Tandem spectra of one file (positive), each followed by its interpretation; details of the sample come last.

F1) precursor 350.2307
(76.0822,7);
(89.0598,9);
(90.9767,17);
(95.8990,7);
(151.0965,9) <C6H15O4+>;
(183.1748,9) <C12H23O+>;
(194.0589,8);
(220.1308,17) <C11H19NNaO2+>;
(248.1257,100) <C12H19NNaO3+>;
(249.1293,16);
(350.2303,42) <C18H33NNaO4+ (precursor)>
Annotation: Ion formula probably C18H33NNaO4+. Confidence 0.58. RT = 5.6 min

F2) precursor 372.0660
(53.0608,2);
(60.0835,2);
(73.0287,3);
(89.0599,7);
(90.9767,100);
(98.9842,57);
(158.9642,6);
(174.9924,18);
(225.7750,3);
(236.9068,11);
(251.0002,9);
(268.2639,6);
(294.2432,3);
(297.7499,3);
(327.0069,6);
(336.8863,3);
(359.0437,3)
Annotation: Reads as inorganic or metal-containing ion. Confidence 0.80. RT = 5.6 min

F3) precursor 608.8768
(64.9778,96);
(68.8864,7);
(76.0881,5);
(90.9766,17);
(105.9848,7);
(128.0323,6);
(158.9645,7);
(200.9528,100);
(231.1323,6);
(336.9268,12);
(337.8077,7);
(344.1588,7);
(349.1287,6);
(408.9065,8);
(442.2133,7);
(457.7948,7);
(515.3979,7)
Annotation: Reads as inorganic or metal-containing ion. Confidence 0.80. RT = 5.6 min

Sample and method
Acquired on: Q Exactive
Study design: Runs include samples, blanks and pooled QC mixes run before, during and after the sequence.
Title: Laboratory UC Berkeley Metabolomics
Accession: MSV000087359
